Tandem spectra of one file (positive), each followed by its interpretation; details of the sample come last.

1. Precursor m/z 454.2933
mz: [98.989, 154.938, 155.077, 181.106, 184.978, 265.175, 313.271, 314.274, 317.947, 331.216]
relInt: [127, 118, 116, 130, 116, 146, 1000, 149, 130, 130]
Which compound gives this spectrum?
Composition C21H45NO7P+; not identified further. Retention 6.2 min.

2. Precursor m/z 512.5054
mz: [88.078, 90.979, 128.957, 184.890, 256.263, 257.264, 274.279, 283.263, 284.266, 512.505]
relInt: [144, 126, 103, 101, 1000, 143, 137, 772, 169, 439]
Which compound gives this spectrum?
Composition C32H66NO3+; not identified further. A better scan would help confirm this. Confidence 0.96. Retention 6.7 min.
Peak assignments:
  512.505: C32H66NO3+ (precursor)
  283.263: C18H35O2+
  256.263: C16H34NO+

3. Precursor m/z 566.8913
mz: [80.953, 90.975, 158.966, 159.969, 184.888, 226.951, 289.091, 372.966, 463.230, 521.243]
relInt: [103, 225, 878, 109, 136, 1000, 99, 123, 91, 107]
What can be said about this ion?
Likely inorganic or metal-containing ion. Confidence 0.80. Retention 6.8 min.

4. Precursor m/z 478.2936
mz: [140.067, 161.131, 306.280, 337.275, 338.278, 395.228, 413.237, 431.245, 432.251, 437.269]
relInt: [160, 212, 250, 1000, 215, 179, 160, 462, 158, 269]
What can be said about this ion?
Probably LPE 18:2, C23H44NO7P, as [M+H]+. Confidence 0.76. Retention 6.0 min.
Peak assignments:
  437.269: C21H42O7P+ (loss of C2H3N)
  431.245: C21H38NO6P+•
  337.275: C21H37O3+
  306.280: C20H36NO+

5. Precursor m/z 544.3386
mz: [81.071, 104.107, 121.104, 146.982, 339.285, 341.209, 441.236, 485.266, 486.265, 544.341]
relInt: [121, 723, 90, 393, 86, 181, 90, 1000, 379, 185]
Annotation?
Likely formula C26H52NO7P ([M+Na]+, ion C26H52NNaO7P+). Likely class: Glycerophospholipids. Confidence 0.81. Retention 6.3 min.
Peak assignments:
  485.266: C23H43NaO7P+ (loss of C3H9N)
  441.236: C21H39NaO6P+
  341.209: C15H34O6P+
  146.982: C2H5NaO4P+
  104.107: C5H14NO+
  81.071: C6H9+

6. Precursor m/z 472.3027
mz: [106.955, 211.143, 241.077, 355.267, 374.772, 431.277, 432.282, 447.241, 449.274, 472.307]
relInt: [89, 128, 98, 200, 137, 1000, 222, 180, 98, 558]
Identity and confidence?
[M+Na]+ of C26H43NO5; probably glycodeoxycholic acid, CC(CCC(=O)NCC(=O)O)C1CCC2C3CCC4CC(O)CCC4(C)C3CC(O)C12C or a near isomer. A better scan would help confirm this. Confidence 0.79. Retention 5.0 min.
Ranked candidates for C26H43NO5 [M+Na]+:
  28% glycodeoxycholic acid, CC(CCC(=O)NCC(=O)O)C1CCC2C3CCC4CC(O)CCC4(C)C3CC(O)C12C
  4% Glycohyodeoxycholic acid, CC(CCC(=O)NCC(=O)O)C1CCC2C3CC(O)C4CC(O)CCC4(C)C3CCC12C
  4% CC(CCC(=O)O)C1CCC2C3CCC4CC(OC(=O)CN)CCC4(C)C3CC(O)C12C
  64% none of these
Peak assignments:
  472.307: C26H43NNaO5+ (precursor)
  431.277: C24H40NaO5+ (loss of C2H3N)

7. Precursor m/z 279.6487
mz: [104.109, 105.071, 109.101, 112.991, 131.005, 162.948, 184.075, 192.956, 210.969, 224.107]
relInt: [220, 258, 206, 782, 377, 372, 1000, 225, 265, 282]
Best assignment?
No annotation. Retention 6.0 min.

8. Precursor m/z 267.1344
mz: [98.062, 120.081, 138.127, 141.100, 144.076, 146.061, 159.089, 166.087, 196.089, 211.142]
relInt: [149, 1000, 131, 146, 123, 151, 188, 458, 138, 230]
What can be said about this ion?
Best ion formula, uncertain: C13H19N2O4+. Confidence 0.54. Retention 2.1 min.
Ranked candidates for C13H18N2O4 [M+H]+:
  10% H-Thr-Phe-OH, CC(O)C(N)C(=O)NC(Cc1ccccc1)C(=O)O
  4% 2-(2-hydroxypropylcarbamoylamino)-3-phenylpropanoic acid, CC(O)CNC(=O)NC(Cc1ccccc1)C(=O)O
  86% none of these
Peak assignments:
  166.087: C9H12NO2+
  146.061: C9H8NO+
  138.127: C9H16N+
  120.081: C8H10N+

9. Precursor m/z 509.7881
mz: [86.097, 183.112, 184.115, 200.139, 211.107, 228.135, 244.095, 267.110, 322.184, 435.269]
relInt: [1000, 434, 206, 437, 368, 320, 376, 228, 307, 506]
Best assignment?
Fragments with one fitting formula: 86.097 C5H12N+. Possible markers: 86.097 (leucine or isoleucine immonium). Retention 2.7 min.

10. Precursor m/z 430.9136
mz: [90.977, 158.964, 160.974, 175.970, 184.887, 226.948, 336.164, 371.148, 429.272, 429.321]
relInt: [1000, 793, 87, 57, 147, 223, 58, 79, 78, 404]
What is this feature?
Probably not a sample metabolite as such: salt cluster ion, C6H6O12Na7+. Confidence 0.84. Retention 6.8 min.

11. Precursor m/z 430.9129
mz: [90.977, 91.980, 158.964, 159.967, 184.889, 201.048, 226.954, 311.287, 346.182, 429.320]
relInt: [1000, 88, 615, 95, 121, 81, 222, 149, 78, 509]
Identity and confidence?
Likely inorganic or metal-containing ion. Confidence 0.80. Retention 6.8 min.

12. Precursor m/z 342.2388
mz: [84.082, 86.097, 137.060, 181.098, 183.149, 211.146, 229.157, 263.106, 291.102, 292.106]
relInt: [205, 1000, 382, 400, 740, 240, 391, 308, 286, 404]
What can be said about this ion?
Likely formula C17H31N3O4 ([M+H]+, ion C17H32N3O4+). Confidence 0.78. Retention 2.6 min.
Ranked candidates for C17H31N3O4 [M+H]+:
  9% diprotin A, CCC(C)C(N)C(=O)N1CCCC1C(=O)NC(C(=O)O)C(C)CC
  4% Leu-Pro-Ile, CCC(C)C(NC(=O)C1CCCN1C(=O)C(N)CC(C)C)C(=O)O
  3% COC(=O)C(NC(=O)C1CCCN1C(=O)C(N)CC(C)C)C(C)C (in silico)
  84% none of these
Peak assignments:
  229.157: C14H19N3+•
  211.146: C11H19N2O2+
  183.149: C10H19N2O+
  181.098: C9H13N2O2+
  137.060: C8H9O2+
  86.097: C5H12N+
  84.082: C5H10N+

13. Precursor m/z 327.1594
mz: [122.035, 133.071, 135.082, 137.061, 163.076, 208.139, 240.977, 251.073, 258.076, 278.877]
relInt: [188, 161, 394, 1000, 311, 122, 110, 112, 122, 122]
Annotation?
Composition C20H23O4+; not identified further. Some main peaks are unassigned, so the spectrum may be mixed. Retention 3.1 min.

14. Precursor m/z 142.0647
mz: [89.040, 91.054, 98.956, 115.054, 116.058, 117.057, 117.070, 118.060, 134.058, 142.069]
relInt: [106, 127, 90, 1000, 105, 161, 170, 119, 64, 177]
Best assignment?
Composition C10H8N+; not identified further. A better scan would help confirm this. Confidence 0.97. Retention 2.1 min.
Peak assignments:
  115.054: C9H7+ (loss of HCN)

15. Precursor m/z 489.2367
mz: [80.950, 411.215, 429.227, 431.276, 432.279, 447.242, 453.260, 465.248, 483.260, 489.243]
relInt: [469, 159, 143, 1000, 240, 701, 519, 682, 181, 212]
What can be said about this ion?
Mass differences fit HCl to 453.260. Retention 4.9 min.

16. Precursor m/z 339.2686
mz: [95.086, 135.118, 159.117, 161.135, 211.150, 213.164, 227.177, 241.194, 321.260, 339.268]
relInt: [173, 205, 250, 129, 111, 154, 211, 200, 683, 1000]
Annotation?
Best ion formula, uncertain: C24H35O+. Confidence 0.77. Retention 6.0 min.
Ranked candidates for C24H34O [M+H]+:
  15% CC12CCC3C(CCC4CC(=C5C=CC=C5)CCC43C)C1CCC2O
  5% C=C1CC2(C)C(CCC23OCCC3=CC)C2CCC3=CCCCC3C12
  3% CC(=O)C1CCC2C3CCC4CC(=C5C=C5)CCC4(C)C3CCC12C
  77% none of these
Peak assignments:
  339.268: C24H35O+ (precursor)
  321.260: C24H33+ (loss of H2O)
  241.194: C18H25+ (loss of C6H10O)
  213.164: C16H21+
  159.117: C12H15+
  95.086: C7H11+

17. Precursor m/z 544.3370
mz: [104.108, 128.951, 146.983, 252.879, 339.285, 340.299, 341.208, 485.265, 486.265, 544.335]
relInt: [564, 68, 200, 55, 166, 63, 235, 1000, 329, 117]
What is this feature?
Likely formula C26H52NO7P ([M+Na]+, ion C26H52NNaO7P+). Confidence 0.94. Retention 6.3 min.
Peak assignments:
  544.335: C26H52NNaO7P+ (precursor)
  485.265: C23H43NaO7P+ (loss of C3H9N)
  341.208: C15H34O6P+
  104.108: C5H14NO+

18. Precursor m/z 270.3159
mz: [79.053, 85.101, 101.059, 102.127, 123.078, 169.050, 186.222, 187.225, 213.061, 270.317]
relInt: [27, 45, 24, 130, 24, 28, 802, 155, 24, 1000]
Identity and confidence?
Composition C18H40N+; not identified further. A better scan would help confirm this. Confidence 0.91. Retention 5.2 min.
Peak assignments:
  270.317: C18H40N+ (precursor)
  186.222: C12H28N+ (loss of C6H12)
  102.127: C6H16N+
  85.101: C6H13+

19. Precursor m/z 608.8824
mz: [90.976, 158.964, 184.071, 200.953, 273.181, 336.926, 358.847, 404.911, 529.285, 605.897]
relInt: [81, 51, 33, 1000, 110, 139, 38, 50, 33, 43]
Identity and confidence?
Likely inorganic or metal-containing ion. Confidence 0.80. Retention 6.8 min.

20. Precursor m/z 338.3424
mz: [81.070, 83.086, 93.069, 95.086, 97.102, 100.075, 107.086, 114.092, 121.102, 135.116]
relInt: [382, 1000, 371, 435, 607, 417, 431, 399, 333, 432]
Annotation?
Likely formula C22H43NO ([M+H]+, ion C22H44NO+). Confidence 0.95. Retention 6.4 min.
Peak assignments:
  135.116: C10H15+
  121.102: C9H13+
  114.092: C6H12NO+
  107.086: C8H11+
  100.075: C5H10NO+
  97.102: C7H13+
  95.086: C7H11+
  93.069: C7H9+
  83.086: C6H11+
  81.070: C6H9+

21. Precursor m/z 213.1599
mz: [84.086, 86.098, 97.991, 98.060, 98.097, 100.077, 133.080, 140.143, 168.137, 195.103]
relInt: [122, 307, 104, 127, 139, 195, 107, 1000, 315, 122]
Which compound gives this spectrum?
Likely formula C11H20N2O2 ([M+H]+, ion C11H21N2O2+). Likely class: Carboxylic acids and derivatives. Confidence 0.76. Retention 2.9 min.
Peak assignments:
  140.143: C9H18N+ (loss of C2H3NO2)
  100.077: C5H10NO+
  98.097: C6H12N+
  98.060: C5H8NO+

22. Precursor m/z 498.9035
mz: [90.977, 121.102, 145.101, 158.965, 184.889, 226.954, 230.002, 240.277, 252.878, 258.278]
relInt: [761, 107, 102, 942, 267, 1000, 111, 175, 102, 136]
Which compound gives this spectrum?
Likely inorganic or metal-containing ion. A better scan would help confirm this. Confidence 0.73. Retention 6.8 min.

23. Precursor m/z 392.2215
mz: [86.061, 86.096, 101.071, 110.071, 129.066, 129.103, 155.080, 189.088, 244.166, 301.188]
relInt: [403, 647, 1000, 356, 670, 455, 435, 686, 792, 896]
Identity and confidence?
Tentative formulas, best first: C17H34N3O5S+, score 0.15. Fragments with one fitting formula: 129.103 C6H13N2O+, 129.066 C5H9N2O2+, 110.071 C5H8N3+, 101.071 C4H9N2O+, 86.096 C5H12N+, 86.061 C4H8NO+. Possible markers: 110.071 (histidine immonium), 86.096 (leucine or isoleucine immonium). Retention 2.3 min.

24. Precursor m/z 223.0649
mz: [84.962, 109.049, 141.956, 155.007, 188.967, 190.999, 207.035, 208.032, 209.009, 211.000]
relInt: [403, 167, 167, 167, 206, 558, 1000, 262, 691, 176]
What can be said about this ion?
Best ion formula, uncertain: C9H19S3+. A better scan would help confirm this. Some main peaks are unassigned, so the spectrum may be mixed. Retention 4.5 min.

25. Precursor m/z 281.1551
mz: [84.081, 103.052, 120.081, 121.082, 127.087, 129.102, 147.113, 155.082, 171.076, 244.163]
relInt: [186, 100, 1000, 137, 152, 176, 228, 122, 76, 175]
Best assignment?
Fragments with one fitting formula: 84.081 C5H10N+. Possible markers: 84.081 (lysine or pipecolate immonium). Retention 2.2 min.

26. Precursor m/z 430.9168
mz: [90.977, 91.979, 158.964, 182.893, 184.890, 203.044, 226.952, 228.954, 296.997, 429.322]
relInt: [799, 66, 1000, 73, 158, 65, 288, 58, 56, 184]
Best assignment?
Probably not a sample metabolite as such: salt cluster ion, C6H6O12Na7+. Confidence 0.84. Retention 6.8 min.

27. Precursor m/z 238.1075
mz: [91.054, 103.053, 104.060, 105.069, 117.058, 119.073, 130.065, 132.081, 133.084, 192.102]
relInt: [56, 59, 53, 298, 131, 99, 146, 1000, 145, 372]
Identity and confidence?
Tentatively 2-[(2-methoxyacetyl)amino]-3-phenylpropanoic acid, COCC(=O)NC(Cc1ccccc1)C(=O)O or a related isomer (C12H15NO4, [M+H]+). Confidence 0.51. Retention 2.2 min.
Ranked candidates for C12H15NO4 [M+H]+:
  34% 2-[(2-methoxyacetyl)amino]-3-phenylpropanoic acid, COCC(=O)NC(Cc1ccccc1)C(=O)O
  5% N-lactoyl-phenylalanine, CC(O)C(=O)NC(Cc1ccccc1)C(=O)O
  61% none of these
Peak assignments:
  192.102: C11H14NO2+ (loss of CH2O2)
  132.081: C9H10N+
  130.065: C9H8N+
  117.058: C8H7N+•
  105.069: C8H9+
  91.054: C7H7+

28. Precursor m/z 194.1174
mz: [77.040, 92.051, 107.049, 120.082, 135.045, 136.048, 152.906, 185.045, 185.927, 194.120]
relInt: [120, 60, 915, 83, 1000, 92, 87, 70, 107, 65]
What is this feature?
Composition C11H16NO2+; not identified further. A better scan would help confirm this. Confidence 0.98. Retention 4.6 min.
Ranked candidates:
  13% (4-carboxyphenyl)methyl-trimethylazanium, C[N+](C)(C)Cc1ccc(C(=O)O)cc1 as [M]+
  3% 2-phenyl-2-(trimethylazaniumyl)acetate, C[N+](C)(C)C(C(=O)[O-])c1ccccc1 as [M+H]+
  3% C[N+](C)(C)CC(=O)c1ccc(O)cc1 as [M]+ (in silico)
  81% none of these
Peak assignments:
  135.045: C8H7O2+ (loss of C3H9N)
  107.049: C7H7O+ (loss of C4H9NO)
  92.051: C6H6N+

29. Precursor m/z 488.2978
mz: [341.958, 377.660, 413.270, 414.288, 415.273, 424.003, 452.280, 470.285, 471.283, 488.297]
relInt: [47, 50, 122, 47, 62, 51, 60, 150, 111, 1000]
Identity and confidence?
Best ion formula, uncertain: C26H43NNaO6+. Retention 4.2 min.

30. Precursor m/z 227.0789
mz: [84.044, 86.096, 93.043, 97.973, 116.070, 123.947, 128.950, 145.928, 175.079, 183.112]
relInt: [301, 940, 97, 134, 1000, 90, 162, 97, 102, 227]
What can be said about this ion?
Best ion formula, uncertain: C11H12N2NaO2+. Another ion of the same compound would help confirm this. Retention 2.1 min.

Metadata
Sample origin: Lactobacillus gasseri
MS platform: maXis
Medium: fecal culture medium with bile salts
Time: 72 h anaerobic incubation
Strain: Lactobacillus gasseri EX336960VC01
Method: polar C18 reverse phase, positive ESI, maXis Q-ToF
Extract: methanol
Material: bacterial culture
Title: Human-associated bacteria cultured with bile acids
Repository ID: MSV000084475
